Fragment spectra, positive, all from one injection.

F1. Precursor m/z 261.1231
96.0450|93 C5H6NO+
98.0608|263 C5H8NO+
107.0478|999 C7H7O+
108.0825|68
110.0632|61
113.0712|288 C5H9N2O+
114.0556|84 C5H8NO2+
123.1179|61
126.0791|78
135.0818|69
136.0751|858 C8H10NO+
137.0826|137
147.0422|88
152.0662|63
153.0685|114 C12H9+
153.1018|56 C8H13N2O+
154.0735|408
155.0801|216 C7H11N2O2+
156.0846|102
188.1037|151
191.0354|56
201.1063|87
212.9756|62
216.0939|66
218.9862|63
234.9686|56
245.1135|59
261.1252|275 C14H17N2O3+ precursor
Call: Likely cyclo(tyrosyl-prolyl), O=C1NC(Cc2ccc(O)cc2)C(=O)N2CCCC12 or a close isomer (C14H16N2O3, [M+H]+). Class: Carboxylic acids and derivatives. (p = 0.87). Retention 1.5 min.
Chance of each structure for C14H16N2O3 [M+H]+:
  0.87 cyclo(tyrosyl-prolyl), O=C1NC(Cc2ccc(O)cc2)C(=O)N2CCCC12
  0.13 other

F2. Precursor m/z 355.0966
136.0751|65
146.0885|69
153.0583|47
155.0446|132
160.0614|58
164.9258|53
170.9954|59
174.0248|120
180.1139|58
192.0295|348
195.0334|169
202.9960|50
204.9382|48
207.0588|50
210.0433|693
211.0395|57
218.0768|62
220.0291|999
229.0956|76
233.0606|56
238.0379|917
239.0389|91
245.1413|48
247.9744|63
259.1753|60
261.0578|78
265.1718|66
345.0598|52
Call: Tentative formulas, best first: C15H19N2O6S+, score 0.11. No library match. Retention 1.7 min.

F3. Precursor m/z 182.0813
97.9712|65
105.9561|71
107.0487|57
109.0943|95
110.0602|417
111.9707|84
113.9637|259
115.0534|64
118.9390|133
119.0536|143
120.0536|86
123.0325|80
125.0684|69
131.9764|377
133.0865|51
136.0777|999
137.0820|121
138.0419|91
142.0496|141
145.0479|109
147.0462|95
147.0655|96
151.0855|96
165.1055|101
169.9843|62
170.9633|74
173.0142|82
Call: Ion C9H12NO3+, likely [M+H]+ of C9H11NO3; structure open. Retention 2.2 min.

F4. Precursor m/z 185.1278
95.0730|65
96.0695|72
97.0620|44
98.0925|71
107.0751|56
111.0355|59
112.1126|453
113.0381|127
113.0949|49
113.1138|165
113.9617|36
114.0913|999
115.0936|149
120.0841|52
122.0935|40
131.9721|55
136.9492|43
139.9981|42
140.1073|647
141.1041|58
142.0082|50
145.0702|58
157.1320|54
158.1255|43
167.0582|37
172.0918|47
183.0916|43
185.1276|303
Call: Mass differences fit CH3NO to 140.1073. Fragments with one fitting formula: 112.1126 C7H14N+. Tentative formulas, best first: C9H17N2O2+, score 0.34. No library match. Retention 2.3 min.

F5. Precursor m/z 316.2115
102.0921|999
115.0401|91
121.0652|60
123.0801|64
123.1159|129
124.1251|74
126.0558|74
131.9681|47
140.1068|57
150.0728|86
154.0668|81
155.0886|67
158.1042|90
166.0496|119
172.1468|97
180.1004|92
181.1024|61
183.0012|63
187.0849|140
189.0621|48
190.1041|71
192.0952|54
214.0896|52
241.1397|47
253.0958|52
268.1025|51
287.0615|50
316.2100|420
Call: Fragments with one fitting formula: 126.0558 C6H8NO2+, 102.0921 C5H12NO+. Tentative formulas, best first: C16H30NO5+, score 0.41. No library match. Retention 2.3 min.

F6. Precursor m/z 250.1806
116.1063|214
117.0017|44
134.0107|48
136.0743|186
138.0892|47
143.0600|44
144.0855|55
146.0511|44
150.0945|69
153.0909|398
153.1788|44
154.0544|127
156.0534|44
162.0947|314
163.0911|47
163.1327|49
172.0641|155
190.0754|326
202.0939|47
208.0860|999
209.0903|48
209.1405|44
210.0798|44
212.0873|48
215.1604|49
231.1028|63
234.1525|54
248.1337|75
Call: Tentative composition C15H24NO2+. Some main peaks are unassigned, so the spectrum may be mixed. Retention 2.4 min.

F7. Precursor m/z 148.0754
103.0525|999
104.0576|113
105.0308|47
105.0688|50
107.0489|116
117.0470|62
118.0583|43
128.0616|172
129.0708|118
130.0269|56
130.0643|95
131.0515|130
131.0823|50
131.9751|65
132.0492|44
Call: Tentative composition C9H10NO+. Another ion of the same compound would help confirm this. Some main peaks are unassigned, so the spectrum may be mixed. Retention 2.5 min.

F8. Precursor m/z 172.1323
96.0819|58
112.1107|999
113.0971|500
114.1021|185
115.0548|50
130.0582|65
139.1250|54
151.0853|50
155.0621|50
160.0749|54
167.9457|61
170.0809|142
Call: Mass differences fit C2H4O2 to 112.1107. Tentative formulas, best first: C9H18NO2+, score 0.57. The first would be C9H17NO2 as [M+H]+. If C9H18NO2+: assigned ions: 113.0971 C7H13O+, 112.1107 C7H14N+. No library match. Retention 2.6 min.

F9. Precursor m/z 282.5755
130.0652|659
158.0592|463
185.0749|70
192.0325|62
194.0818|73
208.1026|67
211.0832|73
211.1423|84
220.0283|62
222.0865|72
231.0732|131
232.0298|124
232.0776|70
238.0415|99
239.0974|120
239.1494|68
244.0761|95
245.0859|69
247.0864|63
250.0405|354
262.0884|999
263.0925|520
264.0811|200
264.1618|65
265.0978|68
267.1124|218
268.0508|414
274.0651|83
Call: Formula: undetermined. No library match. Retention 2.8 min.

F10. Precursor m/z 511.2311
157.1160|42
191.0773|38
212.0367|42
223.0708|41
227.1191|35
245.1250|68
246.0975|47
250.1411|85
252.1623|33
253.1301|32
254.0496|33
254.1378|39
255.1542|53
266.0625|31
267.1096|999
268.0291|32
268.1118|204
269.0829|60
269.1375|60
270.9836|33
279.1455|34
301.0750|57
307.2326|44
308.1492|31
310.1233|40 C22H16NO+
312.1762|32
317.0616|103 C15H10N4NaO3+
345.0456|35
Call: Likely cyclo(L-Phe-D-Pro), O=C1NC(Cc2ccccc2)C(=O)N2CCCC12 or a close isomer (C14H16N2O2, [2M+Na]+). Class: Carboxylic acids and derivatives. Another ion of the same compound would help confirm this. (p = 0.77). Retention 3.0 min.

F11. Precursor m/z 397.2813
130.0628|109
151.0322|97
164.0959|176
181.1319|624 C10H17N2O+
182.1172|999 C10H16NO2+
194.1255|128
195.1118|140 C10H15N2O2+
198.1569|239
199.1494|106
200.1262|98
200.1436|145 C14H18N+
221.0841|103
224.0613|117
227.1265|97 C12H19O4+
232.0921|97
270.2175|328 C14H28N3O2+
271.2124|101 C13H27N4O2+
287.2452|296
288.0782|124
289.1530|110
291.0610|154
328.1047|96
333.7491|136
379.2705|465 C20H35N4O3+ (H2O lost)
380.2635|118
395.1827|278
395.2074|204
397.2854|106
Call: Tentative composition C20H37N4O4+. (p = 0.57). Retention 3.0 min.

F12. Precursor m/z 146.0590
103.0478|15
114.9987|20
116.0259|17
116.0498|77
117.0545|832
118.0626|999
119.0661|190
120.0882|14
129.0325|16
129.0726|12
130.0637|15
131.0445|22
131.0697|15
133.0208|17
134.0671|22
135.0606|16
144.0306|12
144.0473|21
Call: Fragments with one fitting formula: 117.0545 C5H9O3+, 116.0498 C8H6N+. Formula: undetermined. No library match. Retention 3.1 min.

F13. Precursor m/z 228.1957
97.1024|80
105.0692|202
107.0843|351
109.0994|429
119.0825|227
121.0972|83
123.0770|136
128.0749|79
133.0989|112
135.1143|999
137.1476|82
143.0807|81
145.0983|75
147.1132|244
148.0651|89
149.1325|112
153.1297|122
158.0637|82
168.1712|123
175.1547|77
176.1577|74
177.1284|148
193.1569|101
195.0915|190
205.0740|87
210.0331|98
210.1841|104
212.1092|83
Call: Composition C13H26NO2+; not identified further. Some main peaks are unassigned, so the spectrum may be mixed. Retention 3.1 min.

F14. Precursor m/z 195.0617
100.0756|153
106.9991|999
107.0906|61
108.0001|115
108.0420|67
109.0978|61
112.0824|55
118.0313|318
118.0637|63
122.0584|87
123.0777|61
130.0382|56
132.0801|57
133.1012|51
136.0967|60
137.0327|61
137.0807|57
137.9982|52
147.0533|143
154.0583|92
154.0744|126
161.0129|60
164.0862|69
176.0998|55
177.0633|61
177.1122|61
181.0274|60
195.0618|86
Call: Formula: undetermined. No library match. Retention 3.1 min.

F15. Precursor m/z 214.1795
95.0852|207 C7H11+
96.0912|141
97.0789|59
107.0851|116 C8H11+
109.1009|154 C8H13+
110.1046|130
112.0891|61
113.0340|108
114.0490|61
114.0663|64
114.0908|67 C6H12NO+
119.0848|119 C9H11+ (C3H13NO2 lost)
130.0653|59
133.1018|89 C10H13+ (C2H11NO2 lost)
137.1047|54
140.1436|999 C9H18N+ (C3H6O2 lost)
142.9962|52
151.0715|76
156.0932|100
161.1318|90 C12H17+ (2 H2O + NH3 lost)
168.1347|140
169.0838|94
172.0876|56
185.0741|70
185.1617|69
186.0619|59
200.1226|54
205.1030|60
Call: Ion C12H24NO2+, likely [M+H]+ of C12H23NO2; structure open. (p = 0.82). Retention 3.2 min.

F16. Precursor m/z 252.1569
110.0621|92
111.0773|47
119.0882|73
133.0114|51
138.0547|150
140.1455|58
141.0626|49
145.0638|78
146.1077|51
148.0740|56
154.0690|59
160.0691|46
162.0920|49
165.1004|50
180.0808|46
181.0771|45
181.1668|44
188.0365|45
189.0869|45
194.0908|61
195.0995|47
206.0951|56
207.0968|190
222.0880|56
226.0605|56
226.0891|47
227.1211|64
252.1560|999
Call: Formula: undetermined. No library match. Retention 3.2 min.

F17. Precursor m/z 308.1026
111.0817|63
118.0649|65 C8H8N+
120.0419|246
137.0600|82 C8H9O2+
144.0455|81
148.0391|87 C8H6NO2+
150.0943|69
152.0717|138
161.0708|92 C9H9N2O+
172.0381|312 C10H6NO2+
176.0722|107
190.0490|410 C10H8NO3+
191.0514|82
194.0854|137
202.0847|96
220.0642|302
221.0637|117
223.0617|65
223.1431|62
227.1320|70
229.1001|71
230.0762|122
247.0880|174 C16H11N2O+ (CH3NO2 lost)
272.0636|70
272.0912|92
290.0918|999 C17H12N3O2+ (H2O lost)
291.0925|359
306.1305|91
Call: Ion C17H14N3O3+, likely [M+H]+ of C17H13N3O3; structure open. (p = 0.74). Retention 3.3 min.

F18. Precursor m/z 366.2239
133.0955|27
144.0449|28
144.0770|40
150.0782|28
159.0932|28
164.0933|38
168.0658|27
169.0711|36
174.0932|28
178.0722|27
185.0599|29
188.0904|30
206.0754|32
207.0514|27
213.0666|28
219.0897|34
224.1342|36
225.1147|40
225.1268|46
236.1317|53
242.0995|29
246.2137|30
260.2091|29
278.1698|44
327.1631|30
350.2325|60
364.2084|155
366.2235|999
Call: Fragments with one fitting formula: 133.0955 C5H13N2O2+. Formula: undetermined. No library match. Retention 3.4 min.

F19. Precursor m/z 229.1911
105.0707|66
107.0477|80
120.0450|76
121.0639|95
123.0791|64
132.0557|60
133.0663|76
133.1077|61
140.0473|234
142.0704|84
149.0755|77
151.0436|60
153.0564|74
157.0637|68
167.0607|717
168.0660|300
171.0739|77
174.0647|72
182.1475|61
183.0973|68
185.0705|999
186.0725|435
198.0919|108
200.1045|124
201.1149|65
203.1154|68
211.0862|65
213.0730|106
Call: Formula: undetermined. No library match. Retention 3.4 min.

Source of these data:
Source: Actinomycetes
Project: T ISH SEVEN STRAIN MODELLING
